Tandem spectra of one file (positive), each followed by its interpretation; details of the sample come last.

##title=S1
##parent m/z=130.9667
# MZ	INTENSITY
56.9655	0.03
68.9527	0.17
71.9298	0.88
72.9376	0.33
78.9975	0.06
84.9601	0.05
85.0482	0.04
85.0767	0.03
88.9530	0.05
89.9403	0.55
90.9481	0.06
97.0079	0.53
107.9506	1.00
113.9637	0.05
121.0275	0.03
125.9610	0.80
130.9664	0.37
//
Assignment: Reads as inorganic or metal-containing ion. Estimated probability 0.80. Eluted at 1.2 min.

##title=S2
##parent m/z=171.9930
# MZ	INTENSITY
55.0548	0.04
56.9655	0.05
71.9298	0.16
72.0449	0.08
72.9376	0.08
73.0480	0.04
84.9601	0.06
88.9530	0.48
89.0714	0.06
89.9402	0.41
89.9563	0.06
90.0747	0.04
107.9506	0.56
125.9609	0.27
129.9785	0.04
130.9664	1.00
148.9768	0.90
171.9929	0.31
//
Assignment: Reads as inorganic or metal-containing ion. Estimated probability 0.80. Eluted at 6.2 min.

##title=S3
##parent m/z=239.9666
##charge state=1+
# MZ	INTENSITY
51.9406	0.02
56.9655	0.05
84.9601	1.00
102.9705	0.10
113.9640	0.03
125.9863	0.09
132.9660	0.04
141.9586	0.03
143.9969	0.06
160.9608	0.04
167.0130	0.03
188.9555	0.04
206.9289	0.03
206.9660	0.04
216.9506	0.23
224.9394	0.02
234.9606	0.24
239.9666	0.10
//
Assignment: Reads as inorganic or metal-containing ion. Estimated probability 0.80. Eluted at 12.2 min.

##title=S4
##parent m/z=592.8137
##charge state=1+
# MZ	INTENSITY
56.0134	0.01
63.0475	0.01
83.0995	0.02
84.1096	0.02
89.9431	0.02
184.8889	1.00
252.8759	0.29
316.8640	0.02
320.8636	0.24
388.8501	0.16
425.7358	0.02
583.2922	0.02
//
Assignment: Reads as inorganic or metal-containing ion. Estimated probability 0.80. Eluted at 12.1 min.

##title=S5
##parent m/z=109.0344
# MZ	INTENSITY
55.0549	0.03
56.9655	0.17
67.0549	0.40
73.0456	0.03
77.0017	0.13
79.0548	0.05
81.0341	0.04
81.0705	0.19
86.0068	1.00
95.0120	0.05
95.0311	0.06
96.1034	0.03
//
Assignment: No annotation. Eluted at 0.6 min.

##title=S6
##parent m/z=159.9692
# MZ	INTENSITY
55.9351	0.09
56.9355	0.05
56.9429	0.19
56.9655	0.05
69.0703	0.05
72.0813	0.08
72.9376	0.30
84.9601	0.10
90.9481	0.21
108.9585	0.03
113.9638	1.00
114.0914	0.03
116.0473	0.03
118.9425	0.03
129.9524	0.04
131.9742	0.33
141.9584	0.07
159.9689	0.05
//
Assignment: Reads as inorganic or metal-containing ion. Estimated probability 0.80. Eluted at 1.4 min.

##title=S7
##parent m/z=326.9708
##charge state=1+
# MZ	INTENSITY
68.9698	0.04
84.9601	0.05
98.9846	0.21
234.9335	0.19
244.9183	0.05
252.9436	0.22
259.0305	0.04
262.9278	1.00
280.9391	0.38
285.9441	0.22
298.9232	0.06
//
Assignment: Reads as inorganic or metal-containing ion. Estimated probability 0.80. Eluted at 5.5 min.

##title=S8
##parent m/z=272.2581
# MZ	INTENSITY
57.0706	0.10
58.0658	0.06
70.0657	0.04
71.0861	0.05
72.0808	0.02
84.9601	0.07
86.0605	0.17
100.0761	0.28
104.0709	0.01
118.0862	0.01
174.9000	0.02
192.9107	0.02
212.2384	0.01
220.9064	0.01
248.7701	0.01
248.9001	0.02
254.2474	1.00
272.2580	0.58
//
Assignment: Losses from the precursor: H2O to 254.2474. Composition C16H34NO2+; not identified further. Eluted at 5.3 min.

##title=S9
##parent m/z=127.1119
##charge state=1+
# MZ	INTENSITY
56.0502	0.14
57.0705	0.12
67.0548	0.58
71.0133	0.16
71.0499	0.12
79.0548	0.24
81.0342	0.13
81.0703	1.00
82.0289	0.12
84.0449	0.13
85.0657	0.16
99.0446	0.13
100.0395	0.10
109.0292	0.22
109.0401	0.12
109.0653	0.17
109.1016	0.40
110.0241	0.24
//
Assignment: Losses from the precursor: H2O to 109.1016, C3H6 to 85.0657, C2H6O to 81.0703, C4H8 to 71.0499. Peaks explained: 109.1016 C8H13+, 81.0703 C6H9+, 79.0548 C6H7+, 67.0548 C5H7+. Likely formula C8H14O ([M+H]+, ion C8H15O+). Estimated probability 0.77. Eluted at 0.1 min.
Chance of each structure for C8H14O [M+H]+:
Oct-1-en-3-one, C=CC(=O)CCCCC (0.34)
2-methylhept-4-enal, CCC=CCC(C)C=O (0.14)
5-Octenal, CCC=CCCCC=O (0.11)
6-methylhept-5-enal, CC(C)=CCCCC=O (0.06)
2,5-dimethylhex-4-enal, CC(C)=CCC(C)C=O (0.05)
not listed (0.30)

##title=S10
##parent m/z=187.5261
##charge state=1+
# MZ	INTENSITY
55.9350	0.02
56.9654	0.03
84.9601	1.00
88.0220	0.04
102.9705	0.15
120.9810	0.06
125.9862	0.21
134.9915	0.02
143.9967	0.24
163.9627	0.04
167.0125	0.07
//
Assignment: Reads as inorganic or metal-containing ion. Estimated probability 0.80. Eluted at 6.2 min.

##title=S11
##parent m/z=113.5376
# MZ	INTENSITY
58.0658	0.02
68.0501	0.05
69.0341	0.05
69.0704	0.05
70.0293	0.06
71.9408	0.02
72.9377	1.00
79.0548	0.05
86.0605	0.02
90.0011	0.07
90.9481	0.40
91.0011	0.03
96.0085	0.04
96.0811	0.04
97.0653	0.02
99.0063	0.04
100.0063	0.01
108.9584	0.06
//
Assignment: Unknown. Eluted at 12.3 min.

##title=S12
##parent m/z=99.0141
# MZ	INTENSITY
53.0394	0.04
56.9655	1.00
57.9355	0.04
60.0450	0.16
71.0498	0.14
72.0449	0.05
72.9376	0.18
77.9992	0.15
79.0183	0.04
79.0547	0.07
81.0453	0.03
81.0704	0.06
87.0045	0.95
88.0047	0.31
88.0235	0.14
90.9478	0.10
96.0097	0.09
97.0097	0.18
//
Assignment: No annotation. Eluted at 1.1 min.

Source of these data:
Mass spectrometer: Q Exactive Plus
Study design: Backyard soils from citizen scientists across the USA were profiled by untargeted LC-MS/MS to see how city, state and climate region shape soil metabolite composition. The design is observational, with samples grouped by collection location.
Run type: blank
Method: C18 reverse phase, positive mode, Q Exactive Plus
Study: Universtiy of Oklahoma USA soils 2019
Repository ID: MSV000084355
